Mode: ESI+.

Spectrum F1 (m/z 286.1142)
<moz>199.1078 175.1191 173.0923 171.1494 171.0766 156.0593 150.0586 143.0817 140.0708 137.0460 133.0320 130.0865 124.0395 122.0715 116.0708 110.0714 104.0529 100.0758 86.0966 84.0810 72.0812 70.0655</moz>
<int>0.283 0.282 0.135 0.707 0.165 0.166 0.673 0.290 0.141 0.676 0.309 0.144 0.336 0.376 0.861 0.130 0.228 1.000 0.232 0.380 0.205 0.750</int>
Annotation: Ion formula probably C10H16N5O5+. This ion alone may not settle the call. Observed at 0.3 min.
Peak assignments: 70.0655 C4H8N+ | 72.0812 C4H10N+ | 84.0810 C5H10N+ | 86.0966 C5H12N+ | 100.0758 C5H10NO+ loss of C5H6N4O4 | 110.0714 C5H8N3+ loss of C5H8N2O5 | 116.0708 C5H10NO2+ loss of C5H6N4O3 | 122.0715 C6H8N3+ loss of C4H8N2O5 | 124.0395 C6H6NO2+ loss of C4H10N4O3 | 130.0865 C6H12NO2+ loss of C4H4N4O3 | 137.0460 C5H5N4O+ loss of C5H11NO4 | 140.0708 C7H10NO2+ loss of C3H6N4O3 | 143.0817 C6H11N2O2+ loss of C4H5N3O3 | 171.0766 C7H11N2O3+ loss of C3H5N3O2 | 173.0923 C7H13N2O3+ loss of C3H3N3O2 | 199.1078 C9H15N2O3+ loss of CHN3O2

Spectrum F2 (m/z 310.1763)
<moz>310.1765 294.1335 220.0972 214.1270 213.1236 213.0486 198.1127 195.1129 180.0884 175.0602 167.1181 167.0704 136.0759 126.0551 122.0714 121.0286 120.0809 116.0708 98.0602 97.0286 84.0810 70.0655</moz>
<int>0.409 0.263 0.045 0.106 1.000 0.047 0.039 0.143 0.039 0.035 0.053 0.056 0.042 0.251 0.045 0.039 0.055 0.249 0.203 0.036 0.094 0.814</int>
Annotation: [M+H]+ of C15H23N3O4; probably Pro-Pro-Pro, O=C(O)C1CCCN1C(=O)C1CCCN1C(=O)C1CCCN1 or a near isomer. Class: Polypeptides. Observed at 0.4 min.
Peak assignments: 70.0655 C4H8N+ | 84.0810 C5H10N+ | 98.0602 C5H8NO+ | 116.0708 C5H10NO2+ loss of C10H14N2O2 | 120.0809 C8H10N+ loss of C7H14N2O4 | 122.0714 C6H8N3+ loss of C9H16O4 | 126.0551 C6H8NO2+ loss of C9H16N2O2 | 136.0759 C8H10NO+ loss of C7H14N2O3 | 167.0704 C9H11O3+ loss of C6H13N3O | 167.1181 C9H15N2O+ loss of C6H9NO3 | 195.1129 C10H15N2O2+ loss of C5H9NO2 | 213.1236 C10H17N2O3+ loss of C5H7NO | 220.0972 C12H14NO3+ loss of C3H10N2O | 310.1765 precursor
Possible structures for C15H23N3O4 [M+H]+ (probability): Pro-Pro-Pro, O=C(O)C1CCCN1C(=O)C1CCCN1C(=O)C1CCCN1 (0.75) | none of these (0.25)

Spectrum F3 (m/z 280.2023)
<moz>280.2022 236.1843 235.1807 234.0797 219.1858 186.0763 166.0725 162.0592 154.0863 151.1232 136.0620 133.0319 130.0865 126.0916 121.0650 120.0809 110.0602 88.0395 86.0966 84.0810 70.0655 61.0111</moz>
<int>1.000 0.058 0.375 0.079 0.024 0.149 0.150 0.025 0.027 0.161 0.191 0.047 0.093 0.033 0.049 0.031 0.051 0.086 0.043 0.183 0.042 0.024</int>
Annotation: Ion formula probably C15H26N3O2+. Observed at 0.4 min.
Peak assignments: 70.0655 C4H8N+ | 84.0810 C5H10N+ loss of C10H16N2O2 | 86.0966 C5H12N+ loss of C10H14N2O2 | 88.0395 C3H6NO2+ loss of C12H20N2 | 110.0602 C6H8NO+ loss of C9H18N2O | 120.0809 C8H10N+ loss of C7H16N2O2 | 121.0650 C8H9O+ loss of C7H17N3O | 126.0916 C7H12NO+ loss of C8H14N2O | 130.0865 C6H12NO2+ loss of C9H14N2 | 151.1232 C9H15N2+ loss of C6H11NO2 | 154.0863 C8H12NO2+ loss of C7H14N2 | 219.1858 C14H23N2+ loss of CH3NO2 | 235.1807 C14H23N2O+ loss of CH3NO | 280.2022 precursor

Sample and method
Organism: Mus musculus
Acquired on: Q Exactive
Material: feces
Method: C18 positive mode DDA Q Exactive
Data set: Maternal Infant Mouse Antibiotics
